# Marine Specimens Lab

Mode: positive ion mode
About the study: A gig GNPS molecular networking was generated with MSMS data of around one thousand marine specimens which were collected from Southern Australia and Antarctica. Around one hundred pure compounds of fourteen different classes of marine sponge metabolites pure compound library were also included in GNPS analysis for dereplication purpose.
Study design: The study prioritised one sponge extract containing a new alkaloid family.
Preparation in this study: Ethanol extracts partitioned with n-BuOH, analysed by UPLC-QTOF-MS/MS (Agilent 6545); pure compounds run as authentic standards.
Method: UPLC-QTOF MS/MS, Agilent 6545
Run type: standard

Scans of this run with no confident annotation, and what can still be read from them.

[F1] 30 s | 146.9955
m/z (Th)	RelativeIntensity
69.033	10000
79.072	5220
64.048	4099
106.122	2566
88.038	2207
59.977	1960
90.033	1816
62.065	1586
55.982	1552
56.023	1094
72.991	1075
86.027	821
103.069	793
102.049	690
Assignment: Reads as inorganic or metal-containing ion. This scan alone may not settle the call. Estimated probability 0.78.

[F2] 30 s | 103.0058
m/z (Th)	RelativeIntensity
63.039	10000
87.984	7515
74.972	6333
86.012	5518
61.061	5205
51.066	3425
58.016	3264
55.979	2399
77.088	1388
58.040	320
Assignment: Reads as inorganic or metal-containing ion. This scan alone may not settle the call. Estimated probability 0.78.

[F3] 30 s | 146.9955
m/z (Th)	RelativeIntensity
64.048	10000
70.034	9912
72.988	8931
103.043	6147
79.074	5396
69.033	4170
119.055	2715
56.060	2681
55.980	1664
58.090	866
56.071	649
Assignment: Reads as inorganic or metal-containing ion. This scan alone may not settle the call. Estimated probability 0.77.

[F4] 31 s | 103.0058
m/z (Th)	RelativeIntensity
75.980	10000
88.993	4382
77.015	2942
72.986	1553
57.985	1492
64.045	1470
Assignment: Reads as inorganic or metal-containing ion. This scan alone may not settle the call. Estimated probability 0.78.

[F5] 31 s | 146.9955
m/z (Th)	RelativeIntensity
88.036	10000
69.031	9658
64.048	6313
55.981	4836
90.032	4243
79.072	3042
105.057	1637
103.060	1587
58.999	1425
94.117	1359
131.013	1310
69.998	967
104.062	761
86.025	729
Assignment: Reads as inorganic or metal-containing ion. This scan alone may not settle the call. Estimated probability 0.78.

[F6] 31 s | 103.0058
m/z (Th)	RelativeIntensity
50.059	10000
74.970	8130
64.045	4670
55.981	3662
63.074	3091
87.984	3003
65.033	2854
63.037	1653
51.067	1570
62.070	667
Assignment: Reads as inorganic or metal-containing ion. This scan alone may not settle the call. Estimated probability 0.78.

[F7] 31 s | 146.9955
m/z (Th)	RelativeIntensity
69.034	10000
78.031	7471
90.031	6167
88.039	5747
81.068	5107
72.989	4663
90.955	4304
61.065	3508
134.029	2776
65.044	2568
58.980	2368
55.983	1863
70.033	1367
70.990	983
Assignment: Reads as inorganic or metal-containing ion. This scan alone may not settle the call. Estimated probability 0.78.

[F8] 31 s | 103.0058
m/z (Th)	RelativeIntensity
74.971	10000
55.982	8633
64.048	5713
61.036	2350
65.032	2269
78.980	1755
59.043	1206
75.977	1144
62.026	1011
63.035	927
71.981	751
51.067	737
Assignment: Reads as inorganic or metal-containing ion. This scan alone may not settle the call. Estimated probability 0.78.

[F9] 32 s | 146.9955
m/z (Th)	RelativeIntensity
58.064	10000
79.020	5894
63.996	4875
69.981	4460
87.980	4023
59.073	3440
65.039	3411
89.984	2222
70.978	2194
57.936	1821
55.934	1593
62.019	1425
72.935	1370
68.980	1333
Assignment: Reads as inorganic or metal-containing ion. This scan alone may not settle the call. Estimated probability 0.78.

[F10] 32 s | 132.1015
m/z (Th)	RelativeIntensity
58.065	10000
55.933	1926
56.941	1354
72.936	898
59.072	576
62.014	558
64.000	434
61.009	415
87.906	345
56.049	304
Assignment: C6H14NO2+; most likely C6H13NO2 as [M+H]+. No structure assigned. Likely class: Carboxylic acids and derivatives. Estimated probability 0.73.
Annotated peaks: 58.065: C3H8N+ (loss of C3H6O2)

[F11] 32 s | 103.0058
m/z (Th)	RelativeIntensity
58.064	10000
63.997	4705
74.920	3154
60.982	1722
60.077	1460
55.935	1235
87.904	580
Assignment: Reads as inorganic or metal-containing ion. This scan alone may not settle the call. Estimated probability 0.76.

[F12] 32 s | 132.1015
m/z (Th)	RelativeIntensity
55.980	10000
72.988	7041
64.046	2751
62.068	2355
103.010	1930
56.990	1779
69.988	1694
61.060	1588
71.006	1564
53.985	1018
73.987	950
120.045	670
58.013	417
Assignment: Ion formula C6H14NO2+; adduct and structure open. Much of the strong signal is not assigned to this ion.

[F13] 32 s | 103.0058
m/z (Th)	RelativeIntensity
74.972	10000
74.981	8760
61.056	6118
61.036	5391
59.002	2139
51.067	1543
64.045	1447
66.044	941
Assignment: Reads as inorganic or metal-containing ion. This scan alone may not settle the call. Estimated probability 0.77.

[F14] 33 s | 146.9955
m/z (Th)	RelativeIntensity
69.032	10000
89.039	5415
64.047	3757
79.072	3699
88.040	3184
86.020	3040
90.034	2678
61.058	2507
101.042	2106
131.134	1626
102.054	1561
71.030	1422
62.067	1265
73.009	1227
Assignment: Reads as inorganic or metal-containing ion. This scan alone may not settle the call. Estimated probability 0.78.

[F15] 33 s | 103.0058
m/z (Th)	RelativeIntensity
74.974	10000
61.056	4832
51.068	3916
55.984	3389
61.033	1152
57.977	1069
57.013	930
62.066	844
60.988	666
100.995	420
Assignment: Reads as inorganic or metal-containing ion. This scan alone may not settle the call. Estimated probability 0.78.

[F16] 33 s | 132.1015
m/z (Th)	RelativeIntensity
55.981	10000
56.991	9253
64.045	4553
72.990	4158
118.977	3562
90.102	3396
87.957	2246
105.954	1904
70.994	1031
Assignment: Ion formula C6H14NO2+; adduct and structure open. Much of the strong signal is not assigned to this ion.

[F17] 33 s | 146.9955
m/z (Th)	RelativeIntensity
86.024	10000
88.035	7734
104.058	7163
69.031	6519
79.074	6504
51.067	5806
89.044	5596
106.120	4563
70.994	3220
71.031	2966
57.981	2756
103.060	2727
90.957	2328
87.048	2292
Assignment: Reads as inorganic or metal-containing ion. This scan alone may not settle the call. Estimated probability 0.78.

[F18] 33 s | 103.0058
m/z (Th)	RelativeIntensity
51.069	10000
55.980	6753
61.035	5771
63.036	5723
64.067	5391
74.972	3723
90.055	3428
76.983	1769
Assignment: Reads as inorganic or metal-containing ion. This scan alone may not settle the call. Estimated probability 0.78.

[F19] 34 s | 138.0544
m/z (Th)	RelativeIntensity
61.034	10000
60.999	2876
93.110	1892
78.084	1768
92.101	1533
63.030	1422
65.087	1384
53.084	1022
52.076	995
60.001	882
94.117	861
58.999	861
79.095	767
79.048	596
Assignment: Ion formula C7H8NO2+; adduct and structure open. This scan alone may not settle the call. Much of the strong signal is not assigned to this ion.

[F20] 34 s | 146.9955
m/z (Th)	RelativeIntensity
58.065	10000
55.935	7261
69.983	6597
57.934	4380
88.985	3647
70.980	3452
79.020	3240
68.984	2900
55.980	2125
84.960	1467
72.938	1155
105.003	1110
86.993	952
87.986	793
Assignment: Reads as inorganic or metal-containing ion. Estimated probability 0.80.

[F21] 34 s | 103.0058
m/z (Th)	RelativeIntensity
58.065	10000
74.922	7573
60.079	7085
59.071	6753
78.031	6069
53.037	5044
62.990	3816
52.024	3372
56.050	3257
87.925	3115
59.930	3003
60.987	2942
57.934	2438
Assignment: Reads as inorganic or metal-containing ion. This scan alone may not settle the call. Estimated probability 0.75.

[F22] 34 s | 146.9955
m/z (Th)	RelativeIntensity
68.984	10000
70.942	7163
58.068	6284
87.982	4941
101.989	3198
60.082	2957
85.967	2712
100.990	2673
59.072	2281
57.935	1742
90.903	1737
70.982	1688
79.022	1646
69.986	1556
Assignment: Reads as inorganic or metal-containing ion. This scan alone may not settle the call. Estimated probability 0.78.

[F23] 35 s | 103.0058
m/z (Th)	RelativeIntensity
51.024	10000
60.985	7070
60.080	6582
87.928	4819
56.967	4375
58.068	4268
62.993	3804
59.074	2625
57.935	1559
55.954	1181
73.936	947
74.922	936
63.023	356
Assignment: Reads as inorganic or metal-containing ion. This scan alone may not settle the call. Estimated probability 0.74.

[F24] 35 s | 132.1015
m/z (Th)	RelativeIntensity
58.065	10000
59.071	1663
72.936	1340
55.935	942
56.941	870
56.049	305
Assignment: C6H14NO2+; most likely C6H13NO2 as [M+H]+. No structure assigned. Likely class: Carboxylic acids and derivatives. Estimated probability 0.73.
Annotated peaks: 58.065: C3H8N+ (loss of C3H6O2)

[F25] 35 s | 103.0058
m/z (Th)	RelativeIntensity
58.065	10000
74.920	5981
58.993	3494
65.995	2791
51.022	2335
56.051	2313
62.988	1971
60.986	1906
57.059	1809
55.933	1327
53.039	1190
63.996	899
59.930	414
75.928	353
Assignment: Reads as inorganic or metal-containing ion. This scan alone may not settle the call. Estimated probability 0.74.

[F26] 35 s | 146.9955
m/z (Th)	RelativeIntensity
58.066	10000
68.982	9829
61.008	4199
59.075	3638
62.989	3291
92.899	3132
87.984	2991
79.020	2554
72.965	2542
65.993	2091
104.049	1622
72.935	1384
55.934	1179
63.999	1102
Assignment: Reads as inorganic or metal-containing ion. This scan alone may not settle the call. Estimated probability 0.78.

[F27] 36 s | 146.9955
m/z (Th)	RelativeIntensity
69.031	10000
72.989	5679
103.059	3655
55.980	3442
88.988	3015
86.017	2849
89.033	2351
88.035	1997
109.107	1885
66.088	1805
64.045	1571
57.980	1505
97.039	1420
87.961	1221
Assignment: Tentative composition C4H4ClN2O2+. This scan alone may not settle the call. Much of the strong signal is not assigned to this ion.

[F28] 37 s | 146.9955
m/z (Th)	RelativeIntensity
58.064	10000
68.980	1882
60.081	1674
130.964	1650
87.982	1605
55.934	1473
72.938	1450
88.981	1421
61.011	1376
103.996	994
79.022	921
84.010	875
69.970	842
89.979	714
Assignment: Reads as inorganic or metal-containing ion. This scan alone may not settle the call. Estimated probability 0.78.

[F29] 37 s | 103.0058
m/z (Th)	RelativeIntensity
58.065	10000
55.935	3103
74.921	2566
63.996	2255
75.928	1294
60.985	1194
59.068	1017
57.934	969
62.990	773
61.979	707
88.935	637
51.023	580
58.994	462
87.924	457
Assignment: No formula scored well. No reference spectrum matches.
